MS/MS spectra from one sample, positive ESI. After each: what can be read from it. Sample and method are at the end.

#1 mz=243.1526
58.0660 [72] C3H8N+ loss of C9H15NOS | 81.0705 [5] C6H9+ loss of C6H14N2OS | 97.0654 [4] C6H9O+ loss of C6H14N2S | 111.0448 [4] | 123.0814 [3] | 123.1172 [100] C9H15+ loss of C3H8N2OS | 124.1206 [6] | 167.0704 [6] | 167.1070 [11] | 170.0637 [33] C8H12NOS+ loss of C4H11N | 179.1069 [3] | 186.0949 [5] C9H16NOS+ loss of C3H7N | 226.1264 [36] C12H20NOS+ loss of NH3 | 243.1529 [40] C12H23N2OS+ precursor
ID: C12H23N2OS+; most likely C12H22N2OS as [M+H]+. No structure assigned. RT = 520 s

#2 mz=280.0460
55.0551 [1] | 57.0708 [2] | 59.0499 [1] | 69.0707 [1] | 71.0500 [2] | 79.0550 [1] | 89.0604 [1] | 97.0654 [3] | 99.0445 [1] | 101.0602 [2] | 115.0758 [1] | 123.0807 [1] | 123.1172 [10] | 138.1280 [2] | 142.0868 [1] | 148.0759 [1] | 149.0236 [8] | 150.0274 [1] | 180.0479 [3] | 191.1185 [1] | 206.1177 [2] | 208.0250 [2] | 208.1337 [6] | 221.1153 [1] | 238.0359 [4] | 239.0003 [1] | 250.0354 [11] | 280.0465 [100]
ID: Best ion formula, uncertain: C13H14NO2S2+. This spectrum alone may not be enough to confirm it. RT = 521 s

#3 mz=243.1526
58.0660 [64] C3H8N+ loss of C9H15NOS | 81.0706 [3] | 97.0654 [4] | 111.0444 [5] | 123.1173 [100] C9H15+ loss of C3H8N2OS | 124.1206 [5] | 167.0705 [6] | 167.1069 [10] | 170.0637 [31] C8H12NOS+ loss of C4H11N | 186.0950 [5] C9H16NOS+ loss of C3H7N | 225.0046 [3] | 226.1263 [34] C12H20NOS+ loss of NH3 | 227.1288 [3] | 243.1528 [37] C12H23N2OS+ precursor
ID: C12H23N2OS+; most likely C12H22N2OS as [M+H]+. No structure assigned. RT = 521 s

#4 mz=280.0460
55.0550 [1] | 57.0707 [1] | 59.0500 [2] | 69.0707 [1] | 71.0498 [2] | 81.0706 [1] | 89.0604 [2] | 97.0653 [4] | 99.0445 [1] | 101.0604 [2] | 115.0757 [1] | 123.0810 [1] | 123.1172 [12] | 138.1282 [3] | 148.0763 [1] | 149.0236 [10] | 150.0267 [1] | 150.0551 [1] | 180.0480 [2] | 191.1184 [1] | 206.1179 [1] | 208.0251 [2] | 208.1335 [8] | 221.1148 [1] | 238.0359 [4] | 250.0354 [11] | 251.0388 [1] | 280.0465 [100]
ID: Best ion formula, uncertain: C13H14NO2S2+. This spectrum alone may not be enough to confirm it. RT = 521 s

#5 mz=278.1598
57.0344 [5] C3H5O+ | 57.0707 [6] C4H9+ | 59.0500 [4] | 69.0707 [7] C5H9+ | 71.0499 [6] C4H7O+ | 97.0654 [70] C6H9O+ loss of C6H15NO5 | 101.0602 [13] C5H9O2+ loss of C7H15NO4 | 109.0652 [5] C7H9O+ loss of C5H15NO5 | 115.0758 [100] C6H11O2+ loss of C6H13NO4 | 116.0792 [3] | 123.0809 [8] C8H11O+ loss of C4H13NO5 | 123.1173 [3] | 125.0601 [33] C7H9O2+ loss of C5H15NO4 | 138.1278 [5] | 143.0706 [9] C7H11O3+ loss of C5H13NO3 | 149.0236 [44] C8H5O3+ loss of C4H19NO3 | 157.0503 [7] | 165.0915 [5] C10H13O2+ loss of C2H11NO4 | 169.0860 [13] C9H13O3+ loss of C3H11NO3 | 181.1223 [6] C11H17O2+ loss of CH7NO4 | 191.1184 [6] | 221.1155 [6] | 237.0041 [30]
ID: C12H24NO6+; most likely C12H20O6 as [M+NH4]+. No structure assigned. RT = 521 s

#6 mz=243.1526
58.0660 [69] C3H8N+ loss of C9H15NOS | 81.0705 [4] | 97.0655 [4] | 111.0446 [4] | 123.1172 [100] C9H15+ loss of C3H8N2OS | 124.1206 [6] | 167.0706 [5] | 167.1069 [11] | 170.0636 [28] C8H12NOS+ loss of C4H11N | 186.0951 [5] C9H16NOS+ loss of C3H7N | 226.1263 [38] C12H20NOS+ loss of NH3 | 243.1528 [41] C12H23N2OS+ precursor
ID: C12H23N2OS+; most likely C12H22N2OS as [M+H]+. No structure assigned. RT = 522 s

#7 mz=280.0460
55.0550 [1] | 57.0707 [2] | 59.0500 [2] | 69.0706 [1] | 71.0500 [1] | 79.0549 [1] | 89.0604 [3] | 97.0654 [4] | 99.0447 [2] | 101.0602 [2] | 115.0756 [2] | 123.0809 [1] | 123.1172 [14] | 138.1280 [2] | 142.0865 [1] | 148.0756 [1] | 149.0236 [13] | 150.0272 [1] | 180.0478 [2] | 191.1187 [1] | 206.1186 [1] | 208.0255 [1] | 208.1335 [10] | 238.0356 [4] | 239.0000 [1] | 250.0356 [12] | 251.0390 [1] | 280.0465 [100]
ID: Best ion formula, uncertain: C13H14NO2S2+. This spectrum alone may not be enough to confirm it. RT = 522 s

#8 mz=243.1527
58.0660 [73] C3H8N+ loss of C9H15NOS | 81.0706 [3] | 97.0655 [4] | 111.0445 [4] | 123.0813 [3] | 123.1172 [100] C9H15+ loss of C3H8N2OS | 124.1205 [5] | 167.0706 [5] | 167.1069 [11] | 170.0637 [32] C8H12NOS+ loss of C4H11N | 186.0952 [5] C9H16NOS+ loss of C3H7N | 199.0420 [4] | 226.1263 [38] C12H20NOS+ loss of NH3 | 243.1529 [41] C12H23N2OS+ precursor
ID: C12H23N2OS+; most likely C12H22N2OS as [M+H]+. No structure assigned. RT = 522 s

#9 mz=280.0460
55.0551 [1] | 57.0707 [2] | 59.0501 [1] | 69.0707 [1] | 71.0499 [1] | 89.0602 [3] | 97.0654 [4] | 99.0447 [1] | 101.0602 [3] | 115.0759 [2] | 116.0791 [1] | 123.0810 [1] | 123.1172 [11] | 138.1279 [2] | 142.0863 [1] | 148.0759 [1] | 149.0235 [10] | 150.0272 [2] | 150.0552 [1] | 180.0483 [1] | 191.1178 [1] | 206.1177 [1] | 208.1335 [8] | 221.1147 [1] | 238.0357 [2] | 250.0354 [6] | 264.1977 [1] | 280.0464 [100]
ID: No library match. Formula: undetermined. Neutral losses: CH2O to 250.0354, C2H2O to 238.0357. Small ions: 150.0552 C8H8NO2+, 149.0235 C8H5O3+, 99.0447 C5H7O2+, 71.0499 C4H7O+, 69.0707 C5H9+. Commonly read as 149.0235 (phthalate), though other structures fit. RT = 523 s

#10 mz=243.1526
58.0660 [69] C3H8N+ loss of C9H15NOS | 97.0654 [4] C6H9O+ loss of C6H14N2S | 111.0444 [4] | 123.1172 [100] C9H15+ loss of C3H8N2OS | 124.1207 [6] | 167.0704 [5] | 167.1070 [12] | 170.0636 [32] C8H12NOS+ loss of C4H11N | 186.0952 [4] C9H16NOS+ loss of C3H7N | 226.1263 [39] C12H20NOS+ loss of NH3 | 227.1295 [3] | 243.1528 [39] C12H23N2OS+ precursor
ID: C12H23N2OS+; most likely C12H22N2OS as [M+H]+. No structure assigned. RT = 523 s

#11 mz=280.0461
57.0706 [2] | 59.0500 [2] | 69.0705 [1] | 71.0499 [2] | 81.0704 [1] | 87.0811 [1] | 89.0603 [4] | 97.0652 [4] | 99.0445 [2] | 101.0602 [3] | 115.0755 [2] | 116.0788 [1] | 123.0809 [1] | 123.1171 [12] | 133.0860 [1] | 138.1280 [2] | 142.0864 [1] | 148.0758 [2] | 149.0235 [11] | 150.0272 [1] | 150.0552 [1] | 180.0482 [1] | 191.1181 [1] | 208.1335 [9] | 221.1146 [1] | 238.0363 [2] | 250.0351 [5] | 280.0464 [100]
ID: Best ion formula, uncertain: C13H14NO2S2+. This spectrum alone may not be enough to confirm it. RT = 523 s

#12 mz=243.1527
58.0660 [66] C3H8N+ loss of C9H15NOS | 81.0705 [4] | 97.0654 [5] C6H9O+ loss of C6H14N2S | 111.0443 [4] | 123.1172 [100] C9H15+ loss of C3H8N2OS | 124.1204 [5] | 167.0706 [6] | 167.1070 [11] | 170.0636 [30] C8H12NOS+ loss of C4H11N | 179.1071 [3] | 186.0950 [5] C9H16NOS+ loss of C3H7N | 199.0412 [3] | 226.1263 [35] C12H20NOS+ loss of NH3 | 243.1529 [40] C12H23N2OS+ precursor
ID: C12H23N2OS+; most likely C12H22N2OS as [M+H]+. No structure assigned. RT = 524 s

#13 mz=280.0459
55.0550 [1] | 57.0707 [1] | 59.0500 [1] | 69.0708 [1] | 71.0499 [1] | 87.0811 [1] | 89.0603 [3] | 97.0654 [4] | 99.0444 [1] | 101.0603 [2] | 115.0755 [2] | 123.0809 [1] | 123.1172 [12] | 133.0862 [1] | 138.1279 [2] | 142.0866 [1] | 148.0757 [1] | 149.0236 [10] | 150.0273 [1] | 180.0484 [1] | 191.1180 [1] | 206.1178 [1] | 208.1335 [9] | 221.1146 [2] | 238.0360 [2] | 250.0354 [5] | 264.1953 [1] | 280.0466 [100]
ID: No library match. Formula: undetermined. Neutral losses: CH2O to 250.0354, C2H2O to 238.0360. Small ions: 149.0236 C8H5O3+, 99.0444 C5H7O2+, 71.0499 C4H7O+. Commonly read as 149.0236 (phthalate), though other structures fit. RT = 524 s

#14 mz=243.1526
58.0660 [71] C3H8N+ loss of C9H15NOS | 81.0704 [3] | 97.0654 [4] | 111.0446 [4] | 123.1172 [100] C9H15+ loss of C3H8N2OS | 124.1203 [5] | 167.0703 [6] | 167.1069 [13] | 170.0637 [32] C8H12NOS+ loss of C4H11N | 186.0954 [4] C9H16NOS+ loss of C3H7N | 199.0414 [4] | 226.1263 [38] C12H20NOS+ loss of NH3 | 227.1300 [3] | 243.1529 [41] C12H23N2OS+ precursor
ID: C12H23N2OS+; most likely C12H22N2OS as [M+H]+. No structure assigned. RT = 524 s

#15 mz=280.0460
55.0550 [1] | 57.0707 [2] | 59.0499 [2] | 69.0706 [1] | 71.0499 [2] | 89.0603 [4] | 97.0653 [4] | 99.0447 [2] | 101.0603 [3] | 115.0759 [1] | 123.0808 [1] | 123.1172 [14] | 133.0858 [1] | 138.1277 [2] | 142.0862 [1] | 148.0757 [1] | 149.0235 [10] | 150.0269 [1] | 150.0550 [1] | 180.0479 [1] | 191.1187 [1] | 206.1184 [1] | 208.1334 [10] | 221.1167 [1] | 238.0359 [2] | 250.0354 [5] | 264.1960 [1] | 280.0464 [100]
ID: Best ion formula, uncertain: C13H14NO2S2+. This spectrum alone may not be enough to confirm it. RT = 525 s

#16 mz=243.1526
58.0660 [72] C3H8N+ loss of C9H15NOS | 81.0707 [4] | 97.0654 [4] C6H9O+ loss of C6H14N2S | 109.0648 [3] | 111.0445 [5] | 123.1172 [100] C9H15+ loss of C3H8N2OS | 124.1205 [5] | 167.0708 [6] | 167.1068 [14] | 170.0636 [33] C8H12NOS+ loss of C4H11N | 186.0950 [5] C9H16NOS+ loss of C3H7N | 199.0428 [4] | 226.1264 [39] C12H20NOS+ loss of NH3 | 243.1527 [44] C12H23N2OS+ precursor
ID: C12H23N2OS+; most likely C12H22N2OS as [M+H]+. No structure assigned. RT = 525 s

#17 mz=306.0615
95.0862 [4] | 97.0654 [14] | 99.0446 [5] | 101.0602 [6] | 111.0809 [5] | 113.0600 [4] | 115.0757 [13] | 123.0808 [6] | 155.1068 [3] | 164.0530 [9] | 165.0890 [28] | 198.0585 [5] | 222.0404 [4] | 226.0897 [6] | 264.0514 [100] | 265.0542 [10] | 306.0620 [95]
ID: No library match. Formula candidates: C14H12NO7+ (score 0.27, explains 66%). Neutral losses: C2H2O to 264.0514. Small ions: 101.0602 C5H9O2+, 97.0654 C6H9O+. RT = 525 s

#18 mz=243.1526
58.0660 [69] C3H8N+ loss of C9H15NOS | 81.0706 [4] | 97.0653 [4] C6H9O+ loss of C6H14N2S | 111.0444 [4] | 123.1172 [100] C9H15+ loss of C3H8N2OS | 124.1204 [5] | 167.0705 [6] | 167.1069 [12] | 170.0636 [32] C8H12NOS+ loss of C4H11N | 186.0949 [5] C9H16NOS+ loss of C3H7N | 199.0422 [3] | 226.1264 [35] C12H20NOS+ loss of NH3 | 243.1528 [42] C12H23N2OS+ precursor
ID: C12H23N2OS+; most likely C12H22N2OS as [M+H]+. No structure assigned. RT = 526 s

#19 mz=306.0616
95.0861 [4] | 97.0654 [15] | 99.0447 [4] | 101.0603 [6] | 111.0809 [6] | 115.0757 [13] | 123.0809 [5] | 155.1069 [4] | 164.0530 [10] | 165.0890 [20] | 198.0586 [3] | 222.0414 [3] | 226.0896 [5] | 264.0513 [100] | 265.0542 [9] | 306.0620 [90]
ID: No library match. Formula candidates: C14H12NO7+ (score 0.19, explains 64%). Neutral losses: C2H2O to 264.0513. Small ions: 101.0603 C5H9O2+, 97.0654 C6H9O+. RT = 526 s

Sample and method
Source given for the study: environmental samples
Method: hydroxyl derivatization
Study: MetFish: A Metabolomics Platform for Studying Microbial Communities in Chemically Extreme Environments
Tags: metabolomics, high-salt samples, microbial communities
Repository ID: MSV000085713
